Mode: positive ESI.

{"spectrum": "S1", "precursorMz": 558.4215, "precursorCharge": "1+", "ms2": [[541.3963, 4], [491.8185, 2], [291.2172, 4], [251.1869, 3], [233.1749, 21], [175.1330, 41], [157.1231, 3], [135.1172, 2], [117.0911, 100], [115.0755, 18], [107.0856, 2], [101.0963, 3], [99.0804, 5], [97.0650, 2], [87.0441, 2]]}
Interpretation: [M+NH4]+ of C27H56O10; best candidate, uncertain: PPG (9), CC(O)COC(C)COC(C)COC(C)COC(C)COC(C)COC(C)COC(C)COC(C)CO. Class: Organooxygen compounds. Observed at 517 s.
Ranked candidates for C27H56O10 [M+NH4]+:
  PPG (9), CC(O)COC(C)COC(C)COC(C)COC(C)COC(C)COC(C)COC(C)COC(C)CO 67%
  other 33%
Peaks:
  99.0804 C6H11O+
  115.0755 C6H11O2+
  117.0911 C6H13O2+
  175.1330 C9H19O3+
  233.1749 C12H25O4+

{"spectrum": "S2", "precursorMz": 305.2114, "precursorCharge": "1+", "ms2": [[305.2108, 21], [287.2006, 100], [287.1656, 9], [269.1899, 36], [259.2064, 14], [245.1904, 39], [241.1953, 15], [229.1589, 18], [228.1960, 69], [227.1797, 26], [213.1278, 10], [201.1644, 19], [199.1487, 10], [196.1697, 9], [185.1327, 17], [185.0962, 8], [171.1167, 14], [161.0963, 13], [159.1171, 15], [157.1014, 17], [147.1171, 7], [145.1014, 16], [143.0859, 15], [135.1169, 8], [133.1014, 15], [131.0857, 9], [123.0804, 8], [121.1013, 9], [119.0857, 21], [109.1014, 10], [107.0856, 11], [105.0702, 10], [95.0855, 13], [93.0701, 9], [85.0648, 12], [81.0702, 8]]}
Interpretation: C19H29O3+; most likely C19H28O3 as [M+H]+. No structure assigned. Observed at 521 s.
Peaks:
  81.0702 C6H9+
  85.0648 C5H9O+
  93.0701 C7H9+
  95.0855 C7H11+
  105.0702 C8H9+
  107.0856 C8H11+
  109.1014 C8H13+
  119.0857 C9H11+
  121.1013 C9H13+
  123.0804 C8H11O+
  131.0857 C10H11+
  133.1014 C10H13+
  135.1169 C10H15+
  143.0859 C11H11+
  145.1014 C11H13+
  147.1171 C11H15+
  157.1014 C12H13+
  159.1171 C12H15+
  161.0963 C11H13O+
  171.1167 C13H15+
  185.1327 C14H17+
  199.1487 C15H19+
  201.1644 C15H21+
  227.1797 C17H23+ loss of C2H6O3
  229.1589 C16H21O+ loss of C3H8O2
  241.1953 C18H25+ loss of CH2O2 + H2O
  245.1904 C17H25O+ loss of C2H4O2
  259.2064 C18H27O+ loss of CH2O2
  269.1899 C19H25O+ loss of 2 H2O
  287.2006 C19H27O2+ loss of H2O
  305.2108 C19H29O3+ precursor

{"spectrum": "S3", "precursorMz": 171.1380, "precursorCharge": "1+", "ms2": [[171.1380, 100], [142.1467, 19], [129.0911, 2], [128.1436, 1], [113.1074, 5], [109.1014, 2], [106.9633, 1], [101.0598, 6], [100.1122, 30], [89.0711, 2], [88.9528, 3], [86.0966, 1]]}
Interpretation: C10H19O2+; most likely C10H18O2 as [M+H]+. No structure assigned. Observed at 523 s.

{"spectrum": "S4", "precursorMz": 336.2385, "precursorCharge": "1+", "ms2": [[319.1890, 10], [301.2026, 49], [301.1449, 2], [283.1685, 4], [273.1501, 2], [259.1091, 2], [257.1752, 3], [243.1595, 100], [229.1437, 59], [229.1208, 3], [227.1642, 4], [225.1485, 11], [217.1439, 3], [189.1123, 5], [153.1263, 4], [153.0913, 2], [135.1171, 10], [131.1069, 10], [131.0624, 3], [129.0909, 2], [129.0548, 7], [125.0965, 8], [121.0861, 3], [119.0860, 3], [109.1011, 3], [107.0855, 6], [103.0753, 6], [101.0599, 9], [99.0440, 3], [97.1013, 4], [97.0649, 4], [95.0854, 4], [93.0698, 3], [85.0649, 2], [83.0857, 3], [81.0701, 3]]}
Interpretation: C16H34NO6+; most likely C16H30O6 as [M+NH4]+. No structure assigned. Observed at 525 s.
Peaks:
  97.0649 C6H9O+
  97.1013 C7H13+
  101.0599 C5H9O2+
  103.0753 C5H11O2+
  107.0855 C8H11+
  125.0965 C8H13O+
  129.0548 C6H9O3+
  131.1069 C7H15O2+
  135.1171 C10H15+
  189.1123 C9H17O4+
  225.1485 C13H21O3+
  227.1642 C13H23O3+
  243.1595 C13H23O4+ loss of C3H11NO2

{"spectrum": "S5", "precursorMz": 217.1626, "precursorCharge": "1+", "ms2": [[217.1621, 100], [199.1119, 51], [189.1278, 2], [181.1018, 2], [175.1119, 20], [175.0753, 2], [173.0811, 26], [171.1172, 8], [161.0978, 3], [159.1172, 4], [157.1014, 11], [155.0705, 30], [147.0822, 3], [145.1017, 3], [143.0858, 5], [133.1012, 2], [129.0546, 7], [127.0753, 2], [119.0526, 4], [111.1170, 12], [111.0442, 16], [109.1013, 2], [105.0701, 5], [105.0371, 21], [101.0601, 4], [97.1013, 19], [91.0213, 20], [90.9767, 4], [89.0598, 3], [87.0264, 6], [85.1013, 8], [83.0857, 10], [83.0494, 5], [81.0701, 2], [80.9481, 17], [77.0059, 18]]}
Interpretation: Ion formula probably C12H25OS+. The call may need more than this one scan. Observed at 526 s.

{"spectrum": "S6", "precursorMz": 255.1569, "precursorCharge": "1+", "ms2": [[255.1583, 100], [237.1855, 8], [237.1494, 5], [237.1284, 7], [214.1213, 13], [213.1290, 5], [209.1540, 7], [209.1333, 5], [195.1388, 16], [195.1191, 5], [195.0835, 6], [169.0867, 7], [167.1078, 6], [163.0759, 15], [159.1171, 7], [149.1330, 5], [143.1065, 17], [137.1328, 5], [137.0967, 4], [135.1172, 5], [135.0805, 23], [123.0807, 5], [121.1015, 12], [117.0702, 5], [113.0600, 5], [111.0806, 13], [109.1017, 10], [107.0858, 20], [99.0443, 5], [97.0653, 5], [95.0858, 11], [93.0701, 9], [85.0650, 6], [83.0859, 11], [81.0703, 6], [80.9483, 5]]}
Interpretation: C12H24NaO4+; most likely C12H24O4 as [M+Na]+. No structure assigned. Observed at 527 s.
Peaks:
  81.0703 C6H9+
  83.0859 C6H11+
  85.0650 C5H9O+
  93.0701 C7H9+
  95.0858 C7H11+
  97.0653 C6H9O+
  99.0443 C5H7O2+
  107.0858 C8H11+
  109.1017 C8H13+
  111.0806 C7H11O+
  113.0600 C6H9O2+
  117.0702 C9H9+
  121.1015 C9H13+
  123.0807 C8H11O+
  135.0805 C9H11O+
  135.1172 C10H15+
  137.0967 C9H13O+
  137.1328 C10H17+
  143.1065 C8H15O2+
  149.1330 C11H17+
  159.1171 C12H15+ loss of H9NaO4
  167.1078 C10H15O2+ loss of C2H9NaO2
  195.1388 C12H19O2+ loss of H5NaO2
  255.1583 C12H24NaO4+ precursor

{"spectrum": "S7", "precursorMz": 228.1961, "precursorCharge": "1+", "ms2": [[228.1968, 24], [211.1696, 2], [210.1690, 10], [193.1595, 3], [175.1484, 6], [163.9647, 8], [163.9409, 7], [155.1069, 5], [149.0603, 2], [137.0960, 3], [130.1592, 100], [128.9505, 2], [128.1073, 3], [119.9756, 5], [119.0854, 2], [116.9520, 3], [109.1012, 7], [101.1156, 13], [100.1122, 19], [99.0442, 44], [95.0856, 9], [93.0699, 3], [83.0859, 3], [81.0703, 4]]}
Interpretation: C13H26NO2+; most likely C13H25NO2 as [M+H]+. No structure assigned. Observed at 534 s.
Peaks:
  95.0856 C7H11+
  99.0442 C5H7O2+
  100.1122 C6H14N+
  109.1012 C8H13+
  130.1592 C8H20N+ loss of C5H6O2
  155.1069 C9H15O2+ loss of C4H11N
  175.1484 C13H19+ loss of 2 H2O + NH3
  228.1968 C13H26NO2+ precursor

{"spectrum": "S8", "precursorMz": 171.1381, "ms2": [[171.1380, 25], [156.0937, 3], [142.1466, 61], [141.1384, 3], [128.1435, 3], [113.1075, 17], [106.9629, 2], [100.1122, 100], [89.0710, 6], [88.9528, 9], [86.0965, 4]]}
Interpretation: C10H19O2+; most likely C10H18O2 as [M+H]+. No structure assigned. Some main peaks are unassigned, so the spectrum may be mixed. Observed at 535 s.

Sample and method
Source given for the study: environmental samples
Acquired on: Q Exactive
Study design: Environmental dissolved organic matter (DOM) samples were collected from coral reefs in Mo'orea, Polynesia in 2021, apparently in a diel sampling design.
Setting: coral reef
Material: reef water dissolved organic matter
Project: Moorea2021 Diel PearlJam Recharge
